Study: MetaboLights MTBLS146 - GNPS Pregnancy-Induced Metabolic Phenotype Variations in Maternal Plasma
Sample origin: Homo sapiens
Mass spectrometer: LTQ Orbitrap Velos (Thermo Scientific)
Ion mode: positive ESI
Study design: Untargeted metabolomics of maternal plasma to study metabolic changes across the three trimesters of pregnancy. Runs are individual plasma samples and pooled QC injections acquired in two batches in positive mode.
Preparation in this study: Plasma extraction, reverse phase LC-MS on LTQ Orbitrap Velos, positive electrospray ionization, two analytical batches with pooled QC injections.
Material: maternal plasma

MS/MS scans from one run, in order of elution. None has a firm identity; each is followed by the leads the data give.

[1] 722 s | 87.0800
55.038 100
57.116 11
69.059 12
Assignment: Composition C5H11O+; not identified further. A better scan would help confirm this. Some main peaks are unassigned, so the spectrum may be mixed.

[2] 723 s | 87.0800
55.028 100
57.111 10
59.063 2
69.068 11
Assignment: Composition C5H11O+; not identified further. A better scan would help confirm this. Some main peaks are unassigned, so the spectrum may be mixed.

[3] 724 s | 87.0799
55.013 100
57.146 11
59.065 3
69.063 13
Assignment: Best ion formula, uncertain: C5H11O+. Some main peaks are unassigned, so the spectrum may be mixed.

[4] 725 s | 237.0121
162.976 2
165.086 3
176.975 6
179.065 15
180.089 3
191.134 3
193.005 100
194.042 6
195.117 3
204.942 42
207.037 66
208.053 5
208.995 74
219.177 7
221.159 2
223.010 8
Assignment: Likely inorganic or metal-containing ion. A better scan would help confirm this.

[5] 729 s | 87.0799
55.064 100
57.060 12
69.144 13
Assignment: Best ion formula, uncertain: C5H11O+. A better scan would help confirm this. Some main peaks are unassigned, so the spectrum may be mixed.

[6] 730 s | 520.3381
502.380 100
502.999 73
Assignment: Best ion formula, uncertain: C26H51NO7P+. A better scan would help confirm this. Some main peaks are unassigned, so the spectrum may be mixed.

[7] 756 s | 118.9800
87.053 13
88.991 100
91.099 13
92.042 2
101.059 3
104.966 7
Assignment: Likely inorganic or metal-containing ion. A better scan would help confirm this.

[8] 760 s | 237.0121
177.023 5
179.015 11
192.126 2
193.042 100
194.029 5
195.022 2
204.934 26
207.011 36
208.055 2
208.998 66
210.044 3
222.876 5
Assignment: Likely inorganic or metal-containing ion. A better scan would help confirm this.

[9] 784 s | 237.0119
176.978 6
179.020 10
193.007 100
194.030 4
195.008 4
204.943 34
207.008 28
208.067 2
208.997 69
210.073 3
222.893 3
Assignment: Likely inorganic or metal-containing ion. A better scan would help confirm this.

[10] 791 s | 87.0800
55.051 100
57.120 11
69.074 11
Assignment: Best ion formula, uncertain: C5H11O+. A better scan would help confirm this. Some main peaks are unassigned, so the spectrum may be mixed.

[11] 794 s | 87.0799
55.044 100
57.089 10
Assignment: Best ion formula, uncertain: C5H11O+. Some main peaks are unassigned, so the spectrum may be mixed.

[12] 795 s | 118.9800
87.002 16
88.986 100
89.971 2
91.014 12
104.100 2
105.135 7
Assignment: Likely inorganic or metal-containing ion. A better scan would help confirm this.

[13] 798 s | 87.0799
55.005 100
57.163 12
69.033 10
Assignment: Best ion formula, uncertain: C5H11O+. A better scan would help confirm this. Some main peaks are unassigned, so the spectrum may be mixed.

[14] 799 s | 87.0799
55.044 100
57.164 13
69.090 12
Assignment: Composition C5H11O+; not identified further. A better scan would help confirm this. Some main peaks are unassigned, so the spectrum may be mixed.

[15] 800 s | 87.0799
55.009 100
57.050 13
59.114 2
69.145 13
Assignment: Composition C5H11O+; not identified further. A better scan would help confirm this. Some main peaks are unassigned, so the spectrum may be mixed.
